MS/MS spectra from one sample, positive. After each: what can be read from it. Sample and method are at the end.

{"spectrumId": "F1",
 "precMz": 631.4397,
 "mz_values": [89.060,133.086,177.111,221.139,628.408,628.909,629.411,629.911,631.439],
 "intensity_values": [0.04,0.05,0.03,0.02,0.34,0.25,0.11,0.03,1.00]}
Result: Best ion formula, uncertain: C32H64NaO10+. Observed at 7.4 min.

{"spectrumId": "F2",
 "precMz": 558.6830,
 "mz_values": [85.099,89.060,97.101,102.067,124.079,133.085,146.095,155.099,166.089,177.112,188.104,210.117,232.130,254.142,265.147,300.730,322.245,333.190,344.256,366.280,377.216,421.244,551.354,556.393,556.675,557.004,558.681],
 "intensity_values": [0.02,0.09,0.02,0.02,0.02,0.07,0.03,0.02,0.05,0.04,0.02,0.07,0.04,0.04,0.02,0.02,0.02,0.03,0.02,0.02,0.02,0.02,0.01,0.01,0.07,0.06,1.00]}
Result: Fragments with one fitting formula: 97.101 C7H13+, 89.060 C4H9O2+. Possible markers: 89.060 (polyethylene glycol unit). Observed at 7.3 min.

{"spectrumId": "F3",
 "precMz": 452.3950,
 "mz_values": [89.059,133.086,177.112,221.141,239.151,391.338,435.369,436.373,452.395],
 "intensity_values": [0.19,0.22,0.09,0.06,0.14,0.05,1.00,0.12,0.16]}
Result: [M+NH4]+ of C24H50O6; a weak lead is CCCCCCCCCCCCCCOCCOCCOCCOCCOCCO or something close to it. Class: Organooxygen compounds. Observed at 7.2 min.
Annotated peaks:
  435.369: C24H51O6+
  452.395: C24H54NO6+ (precursor)
Ranked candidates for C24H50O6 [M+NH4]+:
  CCCCCCCCCCCCCCOCCOCCOCCOCCOCCO: 64%
  none of these: 36%

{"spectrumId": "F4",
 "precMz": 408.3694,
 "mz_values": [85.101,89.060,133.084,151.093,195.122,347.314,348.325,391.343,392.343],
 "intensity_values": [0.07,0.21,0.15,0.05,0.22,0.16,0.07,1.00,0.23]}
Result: Mass differences fit NH3 to 391.343. Fragments with one fitting formula: 85.101 C6H13+. Observed at 7.2 min.

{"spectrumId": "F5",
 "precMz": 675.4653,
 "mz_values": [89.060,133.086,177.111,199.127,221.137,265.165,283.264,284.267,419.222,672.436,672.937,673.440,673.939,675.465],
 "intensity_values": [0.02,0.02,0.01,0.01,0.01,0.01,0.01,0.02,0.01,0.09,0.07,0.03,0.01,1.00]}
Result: Best ion formula, uncertain: C34H68NaO11+. Observed at 7.3 min.

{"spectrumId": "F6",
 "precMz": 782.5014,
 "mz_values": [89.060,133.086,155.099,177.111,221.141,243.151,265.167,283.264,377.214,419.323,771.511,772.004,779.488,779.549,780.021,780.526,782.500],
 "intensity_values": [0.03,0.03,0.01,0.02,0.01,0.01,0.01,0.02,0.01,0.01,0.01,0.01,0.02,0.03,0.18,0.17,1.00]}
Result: Fragments with one fitting formula: 133.086 C6H13O3+, 89.060 C4H9O2+. Possible markers: 133.086 (polyethylene glycol unit), 89.060 (polyethylene glycol unit). Observed at 7.3 min.

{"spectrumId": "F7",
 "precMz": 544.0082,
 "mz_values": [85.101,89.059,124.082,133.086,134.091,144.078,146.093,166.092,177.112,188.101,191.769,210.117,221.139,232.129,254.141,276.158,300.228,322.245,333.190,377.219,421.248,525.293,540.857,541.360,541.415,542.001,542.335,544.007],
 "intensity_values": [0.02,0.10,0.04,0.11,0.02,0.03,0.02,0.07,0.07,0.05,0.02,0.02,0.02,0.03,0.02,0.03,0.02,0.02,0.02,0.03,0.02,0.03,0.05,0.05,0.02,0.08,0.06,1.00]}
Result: Fragments with one fitting formula: 133.086 C6H13O3+, 89.059 C4H9O2+, 85.101 C6H13+. Possible markers: 133.086 (polyethylene glycol unit), 89.059 (polyethylene glycol unit). Observed at 7.3 min.

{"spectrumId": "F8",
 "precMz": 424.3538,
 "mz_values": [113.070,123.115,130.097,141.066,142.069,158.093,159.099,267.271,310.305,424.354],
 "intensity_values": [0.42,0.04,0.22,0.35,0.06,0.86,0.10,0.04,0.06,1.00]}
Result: Best ion formula, uncertain: C24H46N3O3+. A better scan would help confirm this. Observed at 7.3 min.
Annotated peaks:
  113.070: C5H9N2O+
  130.097: C5H12N3O+
  141.066: C6H9N2O2+
  158.093: C6H12N3O2+
  424.354: C24H46N3O3+ (precursor)

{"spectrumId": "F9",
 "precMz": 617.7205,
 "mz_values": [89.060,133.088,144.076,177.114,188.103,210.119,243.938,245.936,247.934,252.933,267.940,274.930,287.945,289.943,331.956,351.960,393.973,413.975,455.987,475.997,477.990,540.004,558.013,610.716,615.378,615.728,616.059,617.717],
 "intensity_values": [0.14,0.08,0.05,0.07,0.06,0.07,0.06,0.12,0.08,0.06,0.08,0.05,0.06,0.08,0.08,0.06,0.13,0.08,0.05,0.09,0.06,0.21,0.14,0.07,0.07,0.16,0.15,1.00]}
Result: Likely inorganic or metal-containing ion. A better scan would help confirm this. Observed at 7.2 min.

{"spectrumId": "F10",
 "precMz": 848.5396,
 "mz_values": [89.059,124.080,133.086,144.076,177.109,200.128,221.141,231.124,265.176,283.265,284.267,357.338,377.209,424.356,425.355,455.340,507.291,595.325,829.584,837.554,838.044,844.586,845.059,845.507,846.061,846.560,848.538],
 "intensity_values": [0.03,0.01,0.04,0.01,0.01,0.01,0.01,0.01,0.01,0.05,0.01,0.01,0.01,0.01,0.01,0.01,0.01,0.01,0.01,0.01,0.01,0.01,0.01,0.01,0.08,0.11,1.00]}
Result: Fragments with one fitting formula: 133.086 C6H13O3+, 89.059 C4H9O2+. Possible markers: 133.086 (polyethylene glycol unit), 89.059 (polyethylene glycol unit). Observed at 7.2 min.

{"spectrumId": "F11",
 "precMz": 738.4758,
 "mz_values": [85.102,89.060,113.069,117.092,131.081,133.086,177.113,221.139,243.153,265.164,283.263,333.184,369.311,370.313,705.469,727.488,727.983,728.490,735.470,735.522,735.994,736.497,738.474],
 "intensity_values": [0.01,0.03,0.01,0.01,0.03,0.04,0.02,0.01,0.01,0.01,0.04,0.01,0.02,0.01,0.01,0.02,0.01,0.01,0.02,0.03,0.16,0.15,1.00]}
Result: Fragments with one fitting formula: 133.086 C6H13O3+, 131.081 C5H11N2O2+, 89.060 C4H9O2+, 85.102 C6H13+. Possible markers: 133.086 (polyethylene glycol unit), 89.060 (polyethylene glycol unit). Observed at 7.3 min.

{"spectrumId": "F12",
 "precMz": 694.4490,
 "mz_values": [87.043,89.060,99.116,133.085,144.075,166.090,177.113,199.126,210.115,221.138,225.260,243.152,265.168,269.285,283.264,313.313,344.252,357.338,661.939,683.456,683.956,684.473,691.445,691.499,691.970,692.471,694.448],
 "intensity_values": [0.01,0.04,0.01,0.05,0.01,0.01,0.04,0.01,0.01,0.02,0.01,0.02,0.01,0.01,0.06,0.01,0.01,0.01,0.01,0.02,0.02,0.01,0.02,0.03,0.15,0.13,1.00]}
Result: Fragments with one fitting formula: 133.085 C6H13O3+, 89.060 C4H9O2+, 87.043 C4H7O2+. Possible markers: 133.085 (polyethylene glycol unit), 89.060 (polyethylene glycol unit). Observed at 7.4 min.

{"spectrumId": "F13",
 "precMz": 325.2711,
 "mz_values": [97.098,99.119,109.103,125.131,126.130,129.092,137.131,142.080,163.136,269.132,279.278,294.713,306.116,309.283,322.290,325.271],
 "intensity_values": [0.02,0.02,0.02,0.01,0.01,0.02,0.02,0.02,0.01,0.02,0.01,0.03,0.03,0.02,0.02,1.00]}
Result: Best ion formula, uncertain: C18H38NaO3+. This ion alone may not settle the call. Observed at 7.2 min.

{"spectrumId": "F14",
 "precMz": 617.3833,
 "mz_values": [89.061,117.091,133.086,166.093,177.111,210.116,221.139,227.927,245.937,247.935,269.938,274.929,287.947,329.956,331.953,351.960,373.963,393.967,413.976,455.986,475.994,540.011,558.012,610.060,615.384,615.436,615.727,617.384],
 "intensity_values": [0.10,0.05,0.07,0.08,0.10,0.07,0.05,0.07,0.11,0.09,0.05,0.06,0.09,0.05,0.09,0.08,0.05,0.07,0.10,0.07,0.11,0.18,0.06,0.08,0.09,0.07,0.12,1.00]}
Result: Fragments with one fitting formula: 133.086 C6H13O3+, 117.091 C6H13O2+. Possible markers: 133.086 (polyethylene glycol unit). Observed at 7.2 min.

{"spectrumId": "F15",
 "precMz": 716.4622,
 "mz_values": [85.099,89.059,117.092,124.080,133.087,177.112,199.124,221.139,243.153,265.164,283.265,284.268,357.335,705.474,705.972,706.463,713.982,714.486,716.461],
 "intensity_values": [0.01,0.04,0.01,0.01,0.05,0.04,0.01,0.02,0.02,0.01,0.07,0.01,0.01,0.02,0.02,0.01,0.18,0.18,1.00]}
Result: Best ion formula, uncertain: C34H70NO12S+. A better scan would help confirm this. Observed at 7.3 min.

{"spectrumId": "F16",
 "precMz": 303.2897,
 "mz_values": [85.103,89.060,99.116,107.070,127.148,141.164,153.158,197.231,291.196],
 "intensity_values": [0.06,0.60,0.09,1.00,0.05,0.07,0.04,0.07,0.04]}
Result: Best ion formula, uncertain: C18H39O3+. A better scan would help confirm this. Observed at 7.2 min.
Annotated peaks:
  99.116: C7H15+
  107.070: C4H11O3+
  127.148: C9H19+
  141.164: C10H21+
Ranked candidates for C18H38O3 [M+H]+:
  2-(2-tetradecoxyethoxy)ethanol, CCCCCCCCCCCCCCOCCOCCO: 10%
  2-methoxy-3-tetradecoxypropan-1-ol, CCCCCCCCCCCCCCOCC(CO)OC: 6%
  2-(2-tetradecan-4-yloxyethoxy)ethanol, CCCCCCCCCCC(CCC)OCCOCCO: 5%
  2-(2-tetradecan-7-yloxyethoxy)ethanol, CCCCCCCC(CCCCCC)OCCOCCO: 3%
  2-[2-(8-ethyldodecan-6-yloxy)ethoxy]ethanol, CCCCCC(CC(CC)CCCC)OCCOCCO: 3%
  none of these: 73%

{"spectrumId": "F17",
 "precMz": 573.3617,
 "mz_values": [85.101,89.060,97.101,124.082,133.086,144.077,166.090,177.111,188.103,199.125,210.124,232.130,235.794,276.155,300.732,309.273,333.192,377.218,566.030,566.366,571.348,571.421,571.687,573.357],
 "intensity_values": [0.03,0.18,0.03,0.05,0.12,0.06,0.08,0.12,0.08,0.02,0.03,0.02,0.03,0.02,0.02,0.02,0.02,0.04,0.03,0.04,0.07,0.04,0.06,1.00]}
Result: Fragments with one fitting formula: 144.077 C5H10N3O2+, 133.086 C6H13O3+, 97.101 C7H13+, 89.060 C4H9O2+, 85.101 C6H13+. Possible markers: 133.086 (polyethylene glycol unit), 89.060 (polyethylene glycol unit). Observed at 7.2 min.

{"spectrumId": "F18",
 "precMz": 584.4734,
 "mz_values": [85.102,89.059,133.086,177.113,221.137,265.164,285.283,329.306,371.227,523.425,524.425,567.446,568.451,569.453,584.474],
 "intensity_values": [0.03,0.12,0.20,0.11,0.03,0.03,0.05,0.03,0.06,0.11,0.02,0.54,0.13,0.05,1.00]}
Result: [M+NH4]+ of C30H62O9; a weak lead is CCCCCCCCCCCCCCOCCOCCOCCOCCOCCOCCOCCOCCO or something close to it. Observed at 7.1 min.
Annotated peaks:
  85.102: C6H13+
  89.059: C4H9O2+
  133.086: C6H13O3+
  177.113: C8H17O4+
  265.164: C12H25O6+
  371.227: C16H35O9+
  567.446: C30H63O9+
  584.474: C30H66NO9+ (precursor)
Ranked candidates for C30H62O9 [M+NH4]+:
  CCCCCCCCCCCCCCOCCOCCOCCOCCOCCOCCOCCOCCO: 51%
  none of these: 49%

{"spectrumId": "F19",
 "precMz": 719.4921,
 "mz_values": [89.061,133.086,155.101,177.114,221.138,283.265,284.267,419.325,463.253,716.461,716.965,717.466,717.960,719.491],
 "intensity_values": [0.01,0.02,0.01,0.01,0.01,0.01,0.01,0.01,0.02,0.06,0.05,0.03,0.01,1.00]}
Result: Best ion formula, uncertain: C36H72NaO12+. Observed at 7.3 min.
